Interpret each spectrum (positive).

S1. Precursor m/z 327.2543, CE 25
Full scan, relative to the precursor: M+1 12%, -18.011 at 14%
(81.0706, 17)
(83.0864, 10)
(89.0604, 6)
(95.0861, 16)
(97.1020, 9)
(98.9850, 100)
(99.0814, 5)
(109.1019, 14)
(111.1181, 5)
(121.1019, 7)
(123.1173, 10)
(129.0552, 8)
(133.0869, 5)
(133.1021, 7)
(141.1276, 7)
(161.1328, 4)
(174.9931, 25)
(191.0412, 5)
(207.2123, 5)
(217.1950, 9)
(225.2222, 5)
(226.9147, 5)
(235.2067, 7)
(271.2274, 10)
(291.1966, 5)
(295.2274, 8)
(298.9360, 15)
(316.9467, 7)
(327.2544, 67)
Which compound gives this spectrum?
Composition C19H35O4+; not identified further. This scan alone may not settle the call. It comes off at 113 s.

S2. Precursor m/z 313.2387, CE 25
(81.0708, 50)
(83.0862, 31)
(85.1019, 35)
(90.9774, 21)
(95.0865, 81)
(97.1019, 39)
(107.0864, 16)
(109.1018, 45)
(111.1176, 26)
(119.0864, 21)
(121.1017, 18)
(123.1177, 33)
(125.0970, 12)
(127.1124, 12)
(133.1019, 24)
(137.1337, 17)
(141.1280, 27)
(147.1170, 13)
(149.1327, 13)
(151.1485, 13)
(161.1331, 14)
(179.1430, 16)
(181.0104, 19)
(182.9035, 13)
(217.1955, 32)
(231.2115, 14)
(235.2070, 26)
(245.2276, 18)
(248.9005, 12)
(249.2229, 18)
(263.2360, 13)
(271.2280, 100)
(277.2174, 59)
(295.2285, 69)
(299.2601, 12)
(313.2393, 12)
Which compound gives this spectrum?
Composition C18H33O4+; not identified further. The spectrum may be mixed. It comes off at 114 s.
Annotated peaks: 81.0708 C6H9+; 83.0862 C6H11+; 85.1019 C6H13+; 95.0865 C7H11+; 97.1019 C7H13+; 107.0864 C8H11+; 109.1018 C8H13+; 111.1176 C8H15+; 119.0864 C9H11+ (loss of C9H22O4); 121.1017 C9H13+ (loss of C9H20O4); 123.1177 C9H15+ (loss of C9H18O4); 125.0970 C8H13O+ (loss of C10H20O3); 127.1124 C8H15O+ (loss of C10H18O3); 133.1019 C10H13+ (loss of C8H20O4); 137.1337 C10H17+ (loss of C8H16O4); 141.1280 C9H17O+ (loss of C9H16O3); 151.1485 C11H19+ (loss of C7H14O4); 161.1331 C12H17+ (loss of C6H16O4); 235.2070 C16H27O+ (loss of C2H6O3); 249.2229 C17H29O+ (loss of CH2O2 + H2O); 295.2285 C18H31O3+ (loss of H2O); 313.2393 C18H33O4+ precursor

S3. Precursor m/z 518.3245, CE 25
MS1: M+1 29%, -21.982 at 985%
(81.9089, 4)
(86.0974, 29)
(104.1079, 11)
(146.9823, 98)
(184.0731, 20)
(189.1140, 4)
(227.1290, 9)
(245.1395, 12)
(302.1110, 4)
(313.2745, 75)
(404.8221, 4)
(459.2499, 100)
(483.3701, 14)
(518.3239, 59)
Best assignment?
Composition C24H50NNaO7P+; not identified further. It comes off at 114 s.

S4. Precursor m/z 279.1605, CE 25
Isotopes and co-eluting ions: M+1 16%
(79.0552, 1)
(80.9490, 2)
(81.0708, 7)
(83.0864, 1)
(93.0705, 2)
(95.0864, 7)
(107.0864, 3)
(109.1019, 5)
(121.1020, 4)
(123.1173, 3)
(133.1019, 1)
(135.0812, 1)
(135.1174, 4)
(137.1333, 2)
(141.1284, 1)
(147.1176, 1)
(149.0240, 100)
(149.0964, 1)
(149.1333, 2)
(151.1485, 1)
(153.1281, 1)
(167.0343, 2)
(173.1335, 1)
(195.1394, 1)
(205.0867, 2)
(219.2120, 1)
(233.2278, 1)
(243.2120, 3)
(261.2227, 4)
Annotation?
C16H23O4+; most likely C16H22O4 as [M+H]+. No structure assigned. It comes off at 114 s.
Chance of each structure for C16H22O4 [M+H]+: 0.30 Dibutyl phthalate, CCCCOC(=O)c1ccccc1C(=O)OCCCC; 0.07 Diisobutyl phthalate, CC(C)COC(=O)c1ccccc1C(=O)OCC(C)C; 0.05 MEHP, CCCCC(CC)COC(=O)c1ccccc1C(=O)O; 0.58 other
Annotated peaks: 81.0708 C6H9+ (loss of C10H14O4); 95.0864 C7H11+ (loss of C9H12O4); 109.1019 C8H13+ (loss of C8H10O4); 121.1020 C9H13+ (loss of C7H10O4); 149.0240 C8H5O3+ (loss of C8H18O)

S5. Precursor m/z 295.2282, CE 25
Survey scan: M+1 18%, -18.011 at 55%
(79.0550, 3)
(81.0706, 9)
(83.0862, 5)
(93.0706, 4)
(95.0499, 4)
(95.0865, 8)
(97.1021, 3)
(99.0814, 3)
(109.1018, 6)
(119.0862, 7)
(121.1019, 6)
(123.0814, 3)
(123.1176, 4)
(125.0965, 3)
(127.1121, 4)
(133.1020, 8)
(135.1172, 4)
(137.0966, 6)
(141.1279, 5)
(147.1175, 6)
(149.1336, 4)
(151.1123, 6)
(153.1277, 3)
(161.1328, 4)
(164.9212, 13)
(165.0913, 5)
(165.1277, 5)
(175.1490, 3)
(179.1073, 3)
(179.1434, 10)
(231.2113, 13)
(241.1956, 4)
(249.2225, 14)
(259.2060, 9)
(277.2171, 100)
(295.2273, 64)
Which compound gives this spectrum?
Losses from the precursor: CH2O2 to 249.2225. Low-mass fragments fit 133.1020 C10H13+, 121.1019 C9H13+, 119.0862 C9H11+, 109.1018 C8H13+, 95.0865 C7H11+, 81.0706 C6H9+. It comes off at 115 s.

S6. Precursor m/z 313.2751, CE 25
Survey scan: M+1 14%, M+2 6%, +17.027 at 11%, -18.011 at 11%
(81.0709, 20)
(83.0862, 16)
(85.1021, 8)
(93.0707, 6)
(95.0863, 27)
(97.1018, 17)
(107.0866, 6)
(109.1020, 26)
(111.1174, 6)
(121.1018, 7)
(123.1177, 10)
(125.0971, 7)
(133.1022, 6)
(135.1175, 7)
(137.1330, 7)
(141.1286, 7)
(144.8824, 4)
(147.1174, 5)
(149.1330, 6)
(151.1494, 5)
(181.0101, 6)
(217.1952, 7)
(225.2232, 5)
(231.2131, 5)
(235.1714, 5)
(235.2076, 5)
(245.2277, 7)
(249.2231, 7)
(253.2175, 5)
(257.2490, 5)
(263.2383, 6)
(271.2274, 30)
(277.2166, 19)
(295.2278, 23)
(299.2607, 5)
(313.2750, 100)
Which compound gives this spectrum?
Composition C19H37O3+; not identified further. It comes off at 115 s.
Annotated peaks: 81.0709 C6H9+; 83.0862 C6H11+; 85.1021 C6H13+; 93.0707 C7H9+; 95.0863 C7H11+; 97.1018 C7H13+; 107.0866 C8H11+; 109.1020 C8H13+; 111.1174 C8H15+; 121.1018 C9H13+ (loss of C10H24O3); 123.1177 C9H15+ (loss of C10H22O3); 125.0971 C8H13O+ (loss of C11H24O2); 133.1022 C10H13+ (loss of C9H24O3); 135.1175 C10H15+ (loss of C9H22O3); 137.1330 C10H17+ (loss of C9H20O3); 141.1286 C9H17O+ (loss of C10H20O2); 147.1174 C11H15+ (loss of C8H22O3); 149.1330 C11H17+ (loss of C8H20O3); 151.1494 C11H19+ (loss of C8H18O3); 225.2232 C15H29O+ (loss of C4H8O2); 231.2131 C17H27+ (loss of C2H10O3); 235.2076 C16H27O+ (loss of C3H10O2); 245.2277 C18H29+ (loss of CH8O3); 249.2231 C17H29O+ (loss of C2H8O2); 253.2175 C16H29O2+ (loss of C3H8O); 257.2490 C16H33O2+ (loss of C3H4O); 263.2383 C18H31O+ (loss of CH6O2); 299.2607 C18H35O3+ (loss of CH2); 313.2750 C19H37O3+ precursor

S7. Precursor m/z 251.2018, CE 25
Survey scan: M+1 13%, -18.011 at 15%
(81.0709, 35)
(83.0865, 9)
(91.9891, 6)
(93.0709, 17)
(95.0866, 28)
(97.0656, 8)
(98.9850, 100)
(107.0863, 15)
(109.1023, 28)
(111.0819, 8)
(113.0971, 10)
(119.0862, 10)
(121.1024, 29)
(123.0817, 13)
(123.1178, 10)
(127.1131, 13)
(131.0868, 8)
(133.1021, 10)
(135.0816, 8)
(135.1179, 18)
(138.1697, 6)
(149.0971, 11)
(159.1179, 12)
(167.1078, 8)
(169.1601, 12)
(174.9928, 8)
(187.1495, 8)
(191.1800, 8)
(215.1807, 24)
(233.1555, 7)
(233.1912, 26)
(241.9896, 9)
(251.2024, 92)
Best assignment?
Composition C16H27O2+; not identified further. It comes off at 115 s.
Annotated peaks: 81.0709 C6H9+ (loss of C10H18O2); 83.0865 C6H11+ (loss of C10H16O2); 93.0709 C7H9+ (loss of C9H18O2); 95.0866 C7H11+ (loss of C9H16O2); 97.0656 C6H9O+ (loss of C10H18O); 107.0863 C8H11+ (loss of C8H16O2); 109.1023 C8H13+ (loss of C8H14O2); 111.0819 C7H11O+ (loss of C9H16O); 113.0971 C7H13O+ (loss of C9H14O); 119.0862 C9H11+ (loss of C7H16O2); 121.1024 C9H13+ (loss of C7H14O2); 123.0817 C8H11O+ (loss of C8H16O); 123.1178 C9H15+ (loss of C7H12O2); 127.1131 C8H15O+ (loss of C8H12O); 131.0868 C10H11+ (loss of C6H16O2); 133.1021 C10H13+ (loss of C6H14O2); 135.0816 C9H11O+ (loss of C7H16O); 135.1179 C10H15+ (loss of C6H12O2); 149.0971 C10H13O+ (loss of C6H14O); 167.1078 C10H15O2+ (loss of C6H12); 169.1601 C11H21O+ (loss of C5H6O); 187.1495 C14H19+ (loss of C2H8O2); 215.1807 C16H23+ (loss of 2 H2O); 233.1912 C16H25O+ (loss of H2O); 251.2024 C16H27O2+ precursor

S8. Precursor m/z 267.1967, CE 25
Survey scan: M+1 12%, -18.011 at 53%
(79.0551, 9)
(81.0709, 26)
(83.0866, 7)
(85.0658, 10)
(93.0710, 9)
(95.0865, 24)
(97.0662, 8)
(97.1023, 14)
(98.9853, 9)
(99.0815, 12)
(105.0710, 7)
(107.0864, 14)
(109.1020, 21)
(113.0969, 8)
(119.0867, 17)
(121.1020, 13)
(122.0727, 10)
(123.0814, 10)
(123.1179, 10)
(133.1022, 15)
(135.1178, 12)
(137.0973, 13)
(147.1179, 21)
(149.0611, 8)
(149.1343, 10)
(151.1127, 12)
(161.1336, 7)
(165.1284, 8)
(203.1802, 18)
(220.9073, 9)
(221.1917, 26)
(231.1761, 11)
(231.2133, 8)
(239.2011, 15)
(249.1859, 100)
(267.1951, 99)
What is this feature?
Losses from the precursor: 2 H2O to 231.1761, CH2O2 to 221.1917, CH2O2 + H2O to 203.1802. Low-mass fragments fit 161.1336 C12H17+, 151.1127 C10H15O+, 149.1343 C11H17+, 147.1179 C11H15+, 137.0973 C9H13O+, 135.1178 C10H15+, 133.1022 C10H13+, 123.1179 C9H15+, 123.0814 C8H11O+, 121.1020 C9H13+, 119.0867 C9H11+, 113.0969 C7H13O+, 109.1020 C8H13+, 107.0864 C8H11+, 105.0710 C8H9+, 99.0815 C6H11O+, 97.1023 C7H13+, 97.0662 C6H9O+, 95.0865 C7H11+, 93.0710 C7H9+, 85.0658 C5H9O+, 83.0866 C6H11+, 81.0709 C6H9+, 79.0551 C6H7+. It comes off at 115 s.

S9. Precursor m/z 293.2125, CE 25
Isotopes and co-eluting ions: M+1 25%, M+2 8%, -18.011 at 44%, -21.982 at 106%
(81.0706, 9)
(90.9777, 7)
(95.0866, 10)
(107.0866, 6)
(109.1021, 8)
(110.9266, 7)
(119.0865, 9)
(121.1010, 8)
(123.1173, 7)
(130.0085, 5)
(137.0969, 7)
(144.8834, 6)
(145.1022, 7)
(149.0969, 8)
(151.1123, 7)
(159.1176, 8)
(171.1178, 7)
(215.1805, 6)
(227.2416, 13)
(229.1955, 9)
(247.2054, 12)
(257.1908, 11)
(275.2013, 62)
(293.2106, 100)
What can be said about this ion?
Low-mass fragments fit 159.1176 C12H15+, 145.1022 C11H13+, 123.1173 C9H15+, 119.0865 C9H11+, 109.1021 C8H13+, 107.0866 C8H11+, 95.0866 C7H11+, 81.0706 C6H9+. It comes off at 115 s.

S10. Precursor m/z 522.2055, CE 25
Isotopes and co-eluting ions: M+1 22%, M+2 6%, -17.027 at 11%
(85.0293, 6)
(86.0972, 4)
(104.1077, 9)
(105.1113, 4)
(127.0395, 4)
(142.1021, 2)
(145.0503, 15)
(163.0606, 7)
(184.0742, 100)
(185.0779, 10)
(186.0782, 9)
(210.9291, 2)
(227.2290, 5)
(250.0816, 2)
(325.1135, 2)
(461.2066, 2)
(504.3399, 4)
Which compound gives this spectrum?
Low-mass fragments fit 104.1077 C5H14NO+, 85.0293 C4H5O2+. It comes off at 115 s.

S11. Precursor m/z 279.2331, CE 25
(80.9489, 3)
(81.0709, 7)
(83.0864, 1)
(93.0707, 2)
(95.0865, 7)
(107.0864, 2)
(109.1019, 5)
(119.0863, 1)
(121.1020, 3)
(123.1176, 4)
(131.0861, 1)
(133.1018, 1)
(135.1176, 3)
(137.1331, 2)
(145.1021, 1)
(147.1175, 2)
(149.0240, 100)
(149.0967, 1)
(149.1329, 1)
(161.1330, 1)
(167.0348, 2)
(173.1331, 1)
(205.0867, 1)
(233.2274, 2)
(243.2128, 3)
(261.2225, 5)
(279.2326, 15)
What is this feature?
Composition C18H31O2+; not identified further. Possibly formed in the source. Some main peaks are unassigned, so the spectrum may be mixed. The spectrum may be mixed. It comes off at 116 s.

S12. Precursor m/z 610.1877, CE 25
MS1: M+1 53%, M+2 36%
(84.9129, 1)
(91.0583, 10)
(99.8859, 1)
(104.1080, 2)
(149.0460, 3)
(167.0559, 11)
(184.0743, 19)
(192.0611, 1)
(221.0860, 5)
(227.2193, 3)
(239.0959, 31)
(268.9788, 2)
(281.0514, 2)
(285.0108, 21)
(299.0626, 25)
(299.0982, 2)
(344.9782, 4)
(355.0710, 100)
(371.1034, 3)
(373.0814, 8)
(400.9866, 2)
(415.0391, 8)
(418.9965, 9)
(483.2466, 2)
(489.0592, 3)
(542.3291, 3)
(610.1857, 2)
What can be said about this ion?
Likely siloxane background ion. It comes off at 116 s.

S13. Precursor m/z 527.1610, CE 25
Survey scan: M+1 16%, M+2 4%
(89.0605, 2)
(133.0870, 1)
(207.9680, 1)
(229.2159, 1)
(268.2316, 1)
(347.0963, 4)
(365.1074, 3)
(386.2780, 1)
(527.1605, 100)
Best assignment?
C18H32NaO16+; most likely C18H32O16 as [M+Na]+. No structure assigned. It comes off at 116 s.

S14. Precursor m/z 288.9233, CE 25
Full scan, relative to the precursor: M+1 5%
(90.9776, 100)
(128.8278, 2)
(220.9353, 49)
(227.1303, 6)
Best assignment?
Likely inorganic or metal-containing ion. It comes off at 117 s.

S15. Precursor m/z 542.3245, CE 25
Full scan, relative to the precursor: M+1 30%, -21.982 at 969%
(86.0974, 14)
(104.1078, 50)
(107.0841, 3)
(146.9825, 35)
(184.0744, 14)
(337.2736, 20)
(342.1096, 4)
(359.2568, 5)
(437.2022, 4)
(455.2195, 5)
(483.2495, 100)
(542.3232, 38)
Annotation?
Composition C26H50NNaO7P+; not identified further. Likely class: Glycerophospholipids. It comes off at 117 s.
Annotated peaks: 86.0974 C5H12N+; 104.1078 C5H14NO+; 146.9825 C2H5NaO4P+; 337.2736 C19H38NaO3+; 455.2195 C21H37NaO7P+ (loss of C5H13N); 542.3232 C26H50NNaO7P+ precursor

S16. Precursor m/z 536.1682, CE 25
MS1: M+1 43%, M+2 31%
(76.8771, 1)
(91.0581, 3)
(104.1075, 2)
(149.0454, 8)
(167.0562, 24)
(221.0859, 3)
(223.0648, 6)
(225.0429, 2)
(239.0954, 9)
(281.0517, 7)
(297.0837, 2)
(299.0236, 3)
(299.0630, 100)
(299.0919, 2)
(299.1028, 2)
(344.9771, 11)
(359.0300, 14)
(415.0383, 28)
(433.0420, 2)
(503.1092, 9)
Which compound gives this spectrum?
Likely siloxane background ion. It comes off at 117 s.

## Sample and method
Organism or sample type: Mus musculus
Mass spectrometer: Thermo Q Exactive Plus Orbitrap
This injection: time: 16 weeks; genotype: LBP overexpression knock-in (LBP KI/KI); treatment: normal diet; method: positive mode, reversed phase C18; material: liver; chromatography: Reversed phase; ACQUITY UPLC CSH C18 (100 x 2.1mm,1.7um)
Data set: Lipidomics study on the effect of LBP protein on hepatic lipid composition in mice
